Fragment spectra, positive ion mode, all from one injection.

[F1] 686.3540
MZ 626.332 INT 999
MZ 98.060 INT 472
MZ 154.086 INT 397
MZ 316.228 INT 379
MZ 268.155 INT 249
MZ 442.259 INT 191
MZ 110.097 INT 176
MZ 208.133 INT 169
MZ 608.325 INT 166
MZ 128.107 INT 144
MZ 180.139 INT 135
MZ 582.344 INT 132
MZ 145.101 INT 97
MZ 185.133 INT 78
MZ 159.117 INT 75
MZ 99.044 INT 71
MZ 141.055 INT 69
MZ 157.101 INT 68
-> Precursor loses C2H4O2 to 626.332. Low-mass fragments fit 154.086 C8H12NO2+, 110.097 C7H12N+, 98.060 C5H8NO+. Candidate ion formulas, none certain: C37H52NO11+ (95% of fragment height). RT 8.6 min.

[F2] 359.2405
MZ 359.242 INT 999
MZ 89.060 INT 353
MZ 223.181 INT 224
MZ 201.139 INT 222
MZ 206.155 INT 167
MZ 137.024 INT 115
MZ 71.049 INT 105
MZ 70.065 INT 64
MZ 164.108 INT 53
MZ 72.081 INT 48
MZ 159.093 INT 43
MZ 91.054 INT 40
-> Low-mass fragments fit 89.060 C4H9O2+, 71.049 C4H7O+, 70.065 C4H8N+. Often a marker: 89.060 (polyethylene glycol unit), 70.065 (proline immonium); isomers are possible. RT 8.7 min.

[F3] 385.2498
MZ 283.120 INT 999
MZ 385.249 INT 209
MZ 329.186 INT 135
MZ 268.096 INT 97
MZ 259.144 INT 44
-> Precursor loses C4H8 to 329.186. Candidate ion formulas, none certain: C23H33N2O3+ (68% of fragment height). Top candidate: [M+H]+ of C23H32N2O3. RT 8.8 min.

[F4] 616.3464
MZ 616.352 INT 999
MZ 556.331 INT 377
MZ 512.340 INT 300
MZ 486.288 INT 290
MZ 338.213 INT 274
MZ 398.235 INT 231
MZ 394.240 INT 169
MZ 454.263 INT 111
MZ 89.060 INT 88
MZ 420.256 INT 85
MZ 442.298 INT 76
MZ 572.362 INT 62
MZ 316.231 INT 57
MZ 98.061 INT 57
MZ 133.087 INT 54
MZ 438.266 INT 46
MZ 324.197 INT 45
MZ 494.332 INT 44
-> Low-mass fragments fit 98.061 C5H8NO+, 89.060 C4H9O2+. Often a marker: 89.060 (polyethylene glycol unit); isomers are possible. RT 8.8 min.

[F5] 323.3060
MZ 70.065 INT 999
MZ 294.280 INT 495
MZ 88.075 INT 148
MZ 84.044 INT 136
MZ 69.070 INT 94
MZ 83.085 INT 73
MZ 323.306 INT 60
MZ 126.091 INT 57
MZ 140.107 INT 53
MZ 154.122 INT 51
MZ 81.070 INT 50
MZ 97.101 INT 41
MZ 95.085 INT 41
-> Tentative composition C20H39N2O+. Another ion of the same compound would help confirm this. Estimated probability 0.69. RT 9.0 min.

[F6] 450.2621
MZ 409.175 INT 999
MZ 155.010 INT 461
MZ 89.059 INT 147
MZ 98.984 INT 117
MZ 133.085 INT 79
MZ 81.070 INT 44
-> The ion is C21H41NO7P+. Another ion of the same compound would help confirm this. Some main peaks are unassigned, so the spectrum may be mixed. RT 9.1 min.

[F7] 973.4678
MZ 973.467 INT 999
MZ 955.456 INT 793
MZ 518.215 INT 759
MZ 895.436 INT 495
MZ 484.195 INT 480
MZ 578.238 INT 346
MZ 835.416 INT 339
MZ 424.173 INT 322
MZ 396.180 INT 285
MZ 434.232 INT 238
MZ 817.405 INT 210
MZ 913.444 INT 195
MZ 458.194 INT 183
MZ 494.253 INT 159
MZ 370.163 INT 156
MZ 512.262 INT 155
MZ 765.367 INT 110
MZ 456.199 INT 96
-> Precursor loses H2O to 955.456, C2H4O2 to 913.444. RT 9.2 min.

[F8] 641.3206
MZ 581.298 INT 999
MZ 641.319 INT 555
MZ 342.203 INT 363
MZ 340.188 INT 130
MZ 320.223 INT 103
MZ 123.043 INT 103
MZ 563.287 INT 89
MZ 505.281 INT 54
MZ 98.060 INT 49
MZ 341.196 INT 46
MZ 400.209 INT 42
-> Precursor loses C2H4O2 to 581.298. Candidate ion formulas, none certain: C36H46N2NaO7+ (87% of fragment height). RT 9.3 min.

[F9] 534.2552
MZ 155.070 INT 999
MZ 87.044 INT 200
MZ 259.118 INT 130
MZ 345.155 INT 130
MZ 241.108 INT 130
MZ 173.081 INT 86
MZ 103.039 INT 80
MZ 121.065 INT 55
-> [M+NH4]+ of C24H36O12; best candidate, uncertain: CC1CC(=O)OC(C)CC(=O)OC(C)CC(=O)OC(C)CC(=O)OC(C)CC(=O)OC(C)CC(=O)O1. Estimated probability 0.61. RT 9.3 min.
Chance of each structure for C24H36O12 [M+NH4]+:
- 0.61 CC1CC(=O)OC(C)CC(=O)OC(C)CC(=O)OC(C)CC(=O)OC(C)CC(=O)OC(C)CC(=O)O1
- 0.09 CCC1OC(=O)C(CC)OC(=O)C(CC)OC(=O)C(CC)OC(=O)C(CC)OC(=O)C(CC)OC1=O
- 0.30 not listed

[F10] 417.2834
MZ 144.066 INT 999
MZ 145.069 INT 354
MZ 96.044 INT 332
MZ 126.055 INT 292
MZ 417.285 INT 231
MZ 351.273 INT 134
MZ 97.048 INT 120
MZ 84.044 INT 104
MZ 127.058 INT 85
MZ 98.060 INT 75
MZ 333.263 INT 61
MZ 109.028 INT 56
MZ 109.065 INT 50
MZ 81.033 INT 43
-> The ion is C20H42NaO7+. Another ion of the same compound would help confirm this. Some main peaks are unassigned, so the spectrum may be mixed. RT 9.3 min.

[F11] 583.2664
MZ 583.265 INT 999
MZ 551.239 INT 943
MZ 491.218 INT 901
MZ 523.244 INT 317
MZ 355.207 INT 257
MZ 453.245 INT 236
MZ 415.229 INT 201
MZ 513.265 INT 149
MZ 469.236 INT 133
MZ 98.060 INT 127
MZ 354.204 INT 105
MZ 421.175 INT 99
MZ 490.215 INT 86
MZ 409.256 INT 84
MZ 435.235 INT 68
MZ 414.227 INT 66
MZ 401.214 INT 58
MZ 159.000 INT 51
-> Precursor loses CH4O to 551.239, C2H4O2 to 523.244. Low-mass fragments fit 98.060 C5H8NO+. RT 9.3 min.

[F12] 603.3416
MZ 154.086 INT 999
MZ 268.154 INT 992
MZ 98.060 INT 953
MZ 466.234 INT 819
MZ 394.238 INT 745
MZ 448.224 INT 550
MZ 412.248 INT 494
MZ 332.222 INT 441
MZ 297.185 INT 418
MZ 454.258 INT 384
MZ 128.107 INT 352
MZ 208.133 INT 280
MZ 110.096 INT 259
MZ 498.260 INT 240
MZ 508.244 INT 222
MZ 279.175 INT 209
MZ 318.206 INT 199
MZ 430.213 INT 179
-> Low-mass fragments fit 154.086 C8H12NO2+, 128.107 C7H14NO+, 98.060 C5H8NO+. RT 9.3 min.

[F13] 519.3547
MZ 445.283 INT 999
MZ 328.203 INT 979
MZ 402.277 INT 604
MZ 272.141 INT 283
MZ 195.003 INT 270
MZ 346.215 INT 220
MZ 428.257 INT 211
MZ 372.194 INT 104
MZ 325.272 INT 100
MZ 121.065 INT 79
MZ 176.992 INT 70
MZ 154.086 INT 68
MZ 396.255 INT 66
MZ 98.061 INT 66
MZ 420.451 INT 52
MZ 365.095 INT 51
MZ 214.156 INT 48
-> Low-mass fragments fit 154.086 C8H12NO2+, 121.065 C8H9O+, 98.061 C5H8NO+. Candidate ion formulas, none certain: C28H47N4O5+ (87% of fragment height). RT 9.4 min.

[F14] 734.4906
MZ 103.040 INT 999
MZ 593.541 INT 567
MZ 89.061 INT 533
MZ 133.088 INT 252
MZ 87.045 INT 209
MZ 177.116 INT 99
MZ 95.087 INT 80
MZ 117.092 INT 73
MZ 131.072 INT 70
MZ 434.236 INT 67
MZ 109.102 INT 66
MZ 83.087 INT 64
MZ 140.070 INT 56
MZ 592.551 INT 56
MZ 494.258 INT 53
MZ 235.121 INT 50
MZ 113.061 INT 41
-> Tentative composition C34H72NO15+. This spectrum alone may not be enough to confirm it. RT 9.4 min.

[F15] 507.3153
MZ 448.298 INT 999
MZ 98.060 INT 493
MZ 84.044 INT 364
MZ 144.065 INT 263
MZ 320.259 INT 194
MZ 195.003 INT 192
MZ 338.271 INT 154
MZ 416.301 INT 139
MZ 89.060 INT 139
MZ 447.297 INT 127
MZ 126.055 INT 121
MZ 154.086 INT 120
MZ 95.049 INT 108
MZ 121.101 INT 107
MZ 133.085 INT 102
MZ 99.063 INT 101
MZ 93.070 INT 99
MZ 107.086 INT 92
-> Likely formula C28H43NO7 ([M+H]+, ion C28H44NO7+). The selected precursor is its M+1 isotope peak. Estimated probability 0.78. RT 9.4 min.

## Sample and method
Species: Burkholderia
Mass spectrometer: Orbitrap ID-X
Study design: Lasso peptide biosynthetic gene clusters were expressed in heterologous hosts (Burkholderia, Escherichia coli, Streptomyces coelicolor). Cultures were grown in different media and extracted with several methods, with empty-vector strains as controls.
Medium: M9
Extract: butanol
Method: Orbitrap ID-X LC-MS/MS
Project: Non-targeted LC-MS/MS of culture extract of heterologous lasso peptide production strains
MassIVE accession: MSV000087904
